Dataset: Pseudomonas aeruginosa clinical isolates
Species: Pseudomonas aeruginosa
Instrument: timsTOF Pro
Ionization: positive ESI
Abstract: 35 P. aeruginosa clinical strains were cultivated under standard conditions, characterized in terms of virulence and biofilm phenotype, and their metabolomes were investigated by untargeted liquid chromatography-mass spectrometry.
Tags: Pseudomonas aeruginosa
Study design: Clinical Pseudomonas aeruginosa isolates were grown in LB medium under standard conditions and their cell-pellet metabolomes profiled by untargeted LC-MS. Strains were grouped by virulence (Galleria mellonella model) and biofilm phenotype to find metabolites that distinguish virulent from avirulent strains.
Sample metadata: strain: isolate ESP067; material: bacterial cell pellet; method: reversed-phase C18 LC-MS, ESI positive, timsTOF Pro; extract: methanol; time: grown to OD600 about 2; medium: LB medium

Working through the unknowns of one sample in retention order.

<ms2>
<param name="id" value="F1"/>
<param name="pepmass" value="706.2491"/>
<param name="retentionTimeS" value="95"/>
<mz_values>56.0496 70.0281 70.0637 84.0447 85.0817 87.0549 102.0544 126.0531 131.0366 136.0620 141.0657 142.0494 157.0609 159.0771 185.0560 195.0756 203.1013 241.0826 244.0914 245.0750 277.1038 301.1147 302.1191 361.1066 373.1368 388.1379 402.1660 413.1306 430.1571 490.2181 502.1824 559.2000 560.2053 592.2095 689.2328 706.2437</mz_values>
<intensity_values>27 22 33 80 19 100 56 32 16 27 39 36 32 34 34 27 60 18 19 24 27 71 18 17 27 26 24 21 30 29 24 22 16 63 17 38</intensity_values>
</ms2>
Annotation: By mass alone: 159.0771 C6H11N2O3+, 157.0609 C6H9N2O3+, 142.0494 C6H8NO3+, 141.0657 C6H9N2O2+, 136.0620 C5H6N5+, 102.0544 C4H8NO2+, 87.0549 C3H7N2O+, 84.0447 C4H6NO+, 56.0496 C3H6N+.

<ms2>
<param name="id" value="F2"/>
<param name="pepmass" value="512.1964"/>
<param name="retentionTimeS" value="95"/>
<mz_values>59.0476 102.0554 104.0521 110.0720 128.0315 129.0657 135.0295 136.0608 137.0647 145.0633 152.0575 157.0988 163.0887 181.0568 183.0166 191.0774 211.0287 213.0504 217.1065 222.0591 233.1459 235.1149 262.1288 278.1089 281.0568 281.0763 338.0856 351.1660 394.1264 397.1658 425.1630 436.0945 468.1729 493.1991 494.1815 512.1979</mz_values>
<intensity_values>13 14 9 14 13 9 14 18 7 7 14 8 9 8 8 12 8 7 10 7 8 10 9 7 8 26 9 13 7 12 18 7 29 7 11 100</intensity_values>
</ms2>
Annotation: Tentative composition C19H31N5NaO10+. Another ion of the same compound would help confirm this. Confidence 0.64.
Annotated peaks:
  m/z 102.0554 C4H8NO2+
  m/z 110.0720 C5H8N3+
  m/z 128.0315 C3H7NNaO3+
  m/z 129.0657 C5H9N2O2+
  m/z 136.0608 C4H10NO4+
  m/z 152.0575 C5H6N5O+
  m/z 191.0774 C5H11N4O4+
  m/z 213.0504 C8H9N2O5+
  m/z 262.1288 C11H20NO6+
  m/z 278.1089 C8H16N5O6+
  m/z 281.0763 C12H13N2O6+
  m/z 338.0856 C13H17NNaO8+
  m/z 425.1630 C16H26N4NaO8+ (C3H5NO2 lost)
  m/z 512.1979 C19H31N5NaO10+ (precursor)

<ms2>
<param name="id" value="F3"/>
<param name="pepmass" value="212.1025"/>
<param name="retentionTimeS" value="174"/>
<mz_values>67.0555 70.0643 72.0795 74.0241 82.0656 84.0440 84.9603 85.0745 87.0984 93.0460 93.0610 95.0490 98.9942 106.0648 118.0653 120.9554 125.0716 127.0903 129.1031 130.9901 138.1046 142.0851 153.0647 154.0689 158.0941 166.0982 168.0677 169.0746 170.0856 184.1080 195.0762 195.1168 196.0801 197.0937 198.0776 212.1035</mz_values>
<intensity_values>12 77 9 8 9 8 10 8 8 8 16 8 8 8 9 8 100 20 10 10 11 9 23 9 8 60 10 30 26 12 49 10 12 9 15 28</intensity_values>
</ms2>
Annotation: C9H14N3O3+; most likely C9H13N3O3 as [M+H]+. No structure assigned. Confidence 0.75.
Annotated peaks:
  m/z 70.0643 C4H8N+
  m/z 74.0241 C2H4NO2+
  m/z 82.0656 C5H8N+
  m/z 84.0440 C4H6NO+
  m/z 95.0490 C6H7O+
  m/z 106.0648 C7H8N+
  m/z 118.0653 C8H8N+ (CH6N2O3 lost)
  m/z 125.0716 C6H9N2O+ (C3H5NO2 lost)
  m/z 129.1031 C6H13N2O+ (C3HNO2 lost)
  m/z 166.0982 C8H12N3O+ (CH2O2 lost)
  m/z 184.1080 C8H14N3O2+ (CO lost)
  m/z 195.0762 C9H11N2O3+ (NH3 lost)
  m/z 212.1035 C9H14N3O3+ (precursor)

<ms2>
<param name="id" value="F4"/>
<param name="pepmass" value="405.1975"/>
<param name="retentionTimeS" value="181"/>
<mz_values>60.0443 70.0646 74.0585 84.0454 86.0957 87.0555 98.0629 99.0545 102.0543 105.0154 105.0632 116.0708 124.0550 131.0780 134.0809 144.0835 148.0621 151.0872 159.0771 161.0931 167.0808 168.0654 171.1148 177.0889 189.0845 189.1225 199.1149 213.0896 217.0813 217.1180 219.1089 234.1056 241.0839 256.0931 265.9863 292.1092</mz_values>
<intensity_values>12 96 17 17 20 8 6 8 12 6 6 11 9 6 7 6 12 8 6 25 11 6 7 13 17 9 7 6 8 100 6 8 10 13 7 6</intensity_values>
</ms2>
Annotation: Tentative composition C16H29N4O8+. Confidence 0.66.
Annotated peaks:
  m/z 60.0443 C2H6NO+
  m/z 70.0646 C4H8N+
  m/z 84.0454 C4H6NO+
  m/z 86.0957 C5H12N+
  m/z 87.0555 C3H7N2O+
  m/z 99.0545 C4H7N2O+
  m/z 102.0543 C4H8NO2+
  m/z 116.0708 C5H10NO2+
  m/z 134.0809 C5H12NO3+
  m/z 151.0872 C8H11N2O+
  m/z 159.0771 C6H11N2O3+
  m/z 161.0931 C6H13N2O3+
  m/z 167.0808 C8H11N2O2+
  m/z 168.0654 C8H10NO3+
  m/z 177.0889 C9H11N3O+•
  m/z 189.1225 C8H17N2O3+
  m/z 217.0813 C8H13N2O5+
  m/z 217.1180 C9H17N2O4+
  m/z 219.1089 C7H15N4O4+
  m/z 256.0931 C10H14N3O5+
Possible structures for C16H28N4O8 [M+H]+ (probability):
  O=C(O)CN1CCCN(CC(=O)O)CCN(CC(=O)O)CN(CC(=O)O)CC1, p=0.08
  CC(O)C(NC(=O)C1CCCN1C(=O)C(NC(=O)C(N)CO)C(C)O)C(=O)O (in silico), p=0.05
  CC(O)C(N)C(=O)NC(CO)C(=O)N1CCCC1C(=O)NC(C(=O)O)C(C)O (in silico), p=0.04
  other, p=0.83

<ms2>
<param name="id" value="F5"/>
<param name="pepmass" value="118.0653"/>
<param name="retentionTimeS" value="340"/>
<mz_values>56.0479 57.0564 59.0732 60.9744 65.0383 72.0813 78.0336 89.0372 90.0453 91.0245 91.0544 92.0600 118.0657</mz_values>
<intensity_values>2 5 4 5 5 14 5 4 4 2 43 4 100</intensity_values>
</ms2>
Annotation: Composition C8H8N+; not identified further. This scan alone may not settle the call. Confidence 0.98.
Annotated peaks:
  m/z 65.0383 C5H5+ (C3H3N lost)
  m/z 78.0336 C5H4N+ (C3H4 lost)
  m/z 91.0544 C7H7+ (HCN lost)
  m/z 118.0657 C8H8N+ (precursor)

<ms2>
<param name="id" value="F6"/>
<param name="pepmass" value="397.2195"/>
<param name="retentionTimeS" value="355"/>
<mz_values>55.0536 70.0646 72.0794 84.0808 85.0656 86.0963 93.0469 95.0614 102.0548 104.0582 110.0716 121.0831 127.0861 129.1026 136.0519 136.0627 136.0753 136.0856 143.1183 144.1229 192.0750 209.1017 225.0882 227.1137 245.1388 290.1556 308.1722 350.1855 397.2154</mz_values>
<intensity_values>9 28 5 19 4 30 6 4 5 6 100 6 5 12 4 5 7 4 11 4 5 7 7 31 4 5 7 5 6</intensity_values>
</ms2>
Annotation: C17H29N6O5+; most likely C17H28N6O5 as [M+H]+. No structure assigned. Confidence 0.75.
Annotated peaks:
  m/z 55.0536 C4H7+
  m/z 70.0646 C4H8N+
  m/z 84.0808 C5H10N+
  m/z 85.0656 C5H9O+
  m/z 86.0963 C5H12N+
  m/z 95.0614 C5H7N2+
  m/z 102.0548 C4H8NO2+
  m/z 110.0716 C5H8N3+
  m/z 127.0861 C6H11N2O+
  m/z 129.1026 C6H13N2O+
  m/z 136.0627 C5H6N5+
  m/z 136.0753 C8H10NO+
  m/z 143.1183 C7H15N2O+
  m/z 227.1137 C9H15N4O3+
  m/z 308.1722 C14H22N5O3+ (C3H7NO2 lost)
  m/z 397.2154 C17H29N6O5+ (precursor)

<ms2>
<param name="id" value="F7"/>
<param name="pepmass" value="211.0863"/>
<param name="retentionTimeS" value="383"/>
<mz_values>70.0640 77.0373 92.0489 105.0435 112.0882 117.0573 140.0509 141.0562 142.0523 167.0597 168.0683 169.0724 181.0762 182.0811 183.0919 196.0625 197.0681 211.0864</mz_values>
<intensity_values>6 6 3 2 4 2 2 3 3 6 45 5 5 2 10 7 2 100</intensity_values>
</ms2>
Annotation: [M+H]+ of C13H10N2O; a weak lead is Pyocyanin, C[n+]1c2ccccc2nc2c([O-])cccc21 or something close to it. Class: Diazanaphthalenes. Confidence 0.53.
Annotated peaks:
  m/z 92.0489 C6H6N+
  m/z 167.0597 C11H7N2+ (C2H4O lost)
  m/z 168.0683 C11H8N2+•
  m/z 181.0762 C12H9N2+ (CH2O lost)
  m/z 183.0919 C12H11N2+ (CO lost)
  m/z 196.0625 C12H8N2O+•
  m/z 211.0864 C13H11N2O+ (precursor)
Possible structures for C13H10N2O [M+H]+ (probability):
  Pyocyanin, C[n+]1c2ccccc2nc2c([O-])cccc21, p=0.32
  1-Methoxyphenazine, COc1cccc2nc3ccccc3nc12, p=0.12
  other, p=0.56

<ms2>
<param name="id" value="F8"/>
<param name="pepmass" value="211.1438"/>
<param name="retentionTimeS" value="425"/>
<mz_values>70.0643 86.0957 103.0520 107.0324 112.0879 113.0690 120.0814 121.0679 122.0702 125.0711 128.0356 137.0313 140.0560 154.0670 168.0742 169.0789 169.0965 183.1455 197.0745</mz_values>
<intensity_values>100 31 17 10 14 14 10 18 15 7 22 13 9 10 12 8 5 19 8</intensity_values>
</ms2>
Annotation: [M+H]+ of C11H18N2O2; a weak lead is Cyclo(proline-leucine), CC(C)CC1NC(=O)C2CCCN2C1=O or something close to it. Class: Carboxylic acids and derivatives. Confidence 0.63.
Annotated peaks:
  m/z 70.0643 C4H8N+
  m/z 86.0957 C5H12N+
  m/z 120.0814 C8H10N+ (C3H9NO2 lost)
  m/z 125.0711 C6H9N2O+ (C5H10O lost)
  m/z 169.0965 C8H13N2O2+ (C3H6 lost)
Possible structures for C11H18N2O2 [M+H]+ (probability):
  Cyclo(proline-leucine), CC(C)CC1NC(=O)C2CCCN2C1=O, p=0.43
  CCCCC1NC(=O)C2CCCN2C1=O, p=0.03
  other, p=0.54

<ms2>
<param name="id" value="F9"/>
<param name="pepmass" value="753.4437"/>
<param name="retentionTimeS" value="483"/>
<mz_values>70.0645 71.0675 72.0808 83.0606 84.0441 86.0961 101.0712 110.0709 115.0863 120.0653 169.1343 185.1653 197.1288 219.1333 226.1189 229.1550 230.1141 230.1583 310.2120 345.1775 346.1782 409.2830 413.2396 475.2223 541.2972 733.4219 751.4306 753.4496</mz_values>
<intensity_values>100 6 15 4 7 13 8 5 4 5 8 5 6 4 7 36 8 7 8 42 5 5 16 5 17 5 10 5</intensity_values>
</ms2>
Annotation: By mass alone: 169.1343 C9H17N2O+, 101.0712 C4H9N2O+, 86.0961 C5H12N+, 84.0441 C4H6NO+, 72.0808 C4H10N+, 70.0645 C4H8N+.

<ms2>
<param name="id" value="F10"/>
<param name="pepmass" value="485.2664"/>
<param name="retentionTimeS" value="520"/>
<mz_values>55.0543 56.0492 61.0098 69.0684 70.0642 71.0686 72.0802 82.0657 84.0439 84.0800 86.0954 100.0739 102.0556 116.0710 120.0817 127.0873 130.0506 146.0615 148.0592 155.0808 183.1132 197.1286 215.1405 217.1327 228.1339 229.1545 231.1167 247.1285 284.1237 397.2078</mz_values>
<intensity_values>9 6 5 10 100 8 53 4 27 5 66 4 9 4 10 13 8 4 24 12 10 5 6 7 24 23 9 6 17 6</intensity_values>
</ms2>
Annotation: By mass alone: 127.0873 C6H11N2O+, 102.0556 C4H8NO2+, 84.0439 C4H6NO+, 72.0802 C4H10N+, 56.0492 C3H6N+, 55.0543 C4H7+.

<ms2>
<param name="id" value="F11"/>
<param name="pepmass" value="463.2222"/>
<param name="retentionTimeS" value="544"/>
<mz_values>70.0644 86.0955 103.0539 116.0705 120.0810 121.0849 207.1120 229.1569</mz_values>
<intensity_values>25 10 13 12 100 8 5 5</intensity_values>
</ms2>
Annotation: By mass alone: 120.0810 C8H10N+, 116.0705 C5H10NO2+, 103.0539 C8H7+.

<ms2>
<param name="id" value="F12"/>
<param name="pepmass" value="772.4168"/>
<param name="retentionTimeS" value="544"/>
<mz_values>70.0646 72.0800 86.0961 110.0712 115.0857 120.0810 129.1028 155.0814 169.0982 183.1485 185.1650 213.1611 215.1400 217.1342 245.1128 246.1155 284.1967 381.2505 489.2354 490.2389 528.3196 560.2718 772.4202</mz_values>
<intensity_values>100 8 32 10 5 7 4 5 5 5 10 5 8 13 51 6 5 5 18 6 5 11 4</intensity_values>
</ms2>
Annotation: By mass alone: 120.0810 C8H10N+, 110.0712 C5H8N3+, 86.0961 C5H12N+, 70.0646 C4H8N+.

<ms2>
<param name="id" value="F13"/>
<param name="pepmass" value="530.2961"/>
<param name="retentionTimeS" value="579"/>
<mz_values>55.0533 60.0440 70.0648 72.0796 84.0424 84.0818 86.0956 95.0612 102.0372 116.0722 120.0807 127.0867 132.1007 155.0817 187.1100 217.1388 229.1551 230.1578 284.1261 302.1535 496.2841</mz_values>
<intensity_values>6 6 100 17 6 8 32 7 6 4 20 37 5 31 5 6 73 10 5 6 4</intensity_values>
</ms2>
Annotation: [M+H]+ of C27H39N5O6; a weak lead is CCC(C)C(NC(=O)C1CCCN1C(=O)CNC(=O)C1CCCN1C(=O)C(N)Cc1ccccc1)C(=O)O or something close to it. Confidence 0.52.
Annotated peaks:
  m/z 55.0533 C4H7+
  m/z 60.0440 C2H6NO+
  m/z 70.0648 C4H8N+
  m/z 84.0818 C5H10N+
  m/z 86.0956 C5H12N+
  m/z 95.0612 C5H7N2+
  m/z 120.0807 C8H10N+
  m/z 127.0867 C6H11N2O+
  m/z 155.0817 C7H11N2O2+
  m/z 229.1551 C11H21N2O3+
Possible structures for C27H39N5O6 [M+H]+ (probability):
  CCC(C)C(NC(=O)C1CCCN1C(=O)CNC(=O)C1CCCN1C(=O)C(N)Cc1ccccc1)C(=O)O, p=0.40
  CC(C)CC(NC(=O)C1CCCN1C(=O)CNC(=O)C1CCCN1C(=O)C(N)Cc1ccccc1)C(=O)O (in silico), p=0.04
  other, p=0.56

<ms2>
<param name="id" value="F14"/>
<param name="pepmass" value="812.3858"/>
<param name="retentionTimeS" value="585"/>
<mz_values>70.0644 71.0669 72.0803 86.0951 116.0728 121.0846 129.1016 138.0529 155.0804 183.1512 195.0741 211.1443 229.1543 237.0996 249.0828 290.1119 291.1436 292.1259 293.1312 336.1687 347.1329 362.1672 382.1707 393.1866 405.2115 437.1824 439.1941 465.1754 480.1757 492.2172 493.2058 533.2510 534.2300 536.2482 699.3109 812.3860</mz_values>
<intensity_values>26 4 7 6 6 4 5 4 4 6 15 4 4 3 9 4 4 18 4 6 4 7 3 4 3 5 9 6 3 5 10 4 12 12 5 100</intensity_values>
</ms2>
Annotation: By mass alone: 72.0803 C4H10N+.

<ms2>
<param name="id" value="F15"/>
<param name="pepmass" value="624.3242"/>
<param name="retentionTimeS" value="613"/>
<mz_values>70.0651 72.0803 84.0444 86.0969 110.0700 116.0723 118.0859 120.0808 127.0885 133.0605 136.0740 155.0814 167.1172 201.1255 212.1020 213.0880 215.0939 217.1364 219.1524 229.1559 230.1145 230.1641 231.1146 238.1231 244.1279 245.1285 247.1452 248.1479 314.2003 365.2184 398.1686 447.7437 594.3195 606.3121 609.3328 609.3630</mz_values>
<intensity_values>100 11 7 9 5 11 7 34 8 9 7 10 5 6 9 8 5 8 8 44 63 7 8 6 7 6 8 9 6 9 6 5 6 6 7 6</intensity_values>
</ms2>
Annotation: By mass alone: 155.0814 C7H11N2O2+, 120.0808 C8H10N+, 118.0859 C5H12NO2+, 86.0969 C5H12N+, 84.0444 C4H6NO+, 72.0803 C4H10N+, 70.0651 C4H8N+.

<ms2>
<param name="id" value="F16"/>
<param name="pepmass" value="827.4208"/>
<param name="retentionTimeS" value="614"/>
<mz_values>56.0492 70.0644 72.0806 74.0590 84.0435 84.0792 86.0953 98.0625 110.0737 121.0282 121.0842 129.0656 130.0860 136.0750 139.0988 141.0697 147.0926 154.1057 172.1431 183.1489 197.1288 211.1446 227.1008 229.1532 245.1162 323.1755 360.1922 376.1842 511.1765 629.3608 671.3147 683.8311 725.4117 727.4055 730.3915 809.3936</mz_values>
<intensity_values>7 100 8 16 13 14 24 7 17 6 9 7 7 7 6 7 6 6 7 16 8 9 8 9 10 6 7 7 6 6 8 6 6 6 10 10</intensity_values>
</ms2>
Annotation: By mass alone: 141.0697 C11H9+, 130.0860 C6H12NO2+, 129.0656 C5H9N2O2+, 72.0806 C4H10N+, 56.0492 C3H6N+.
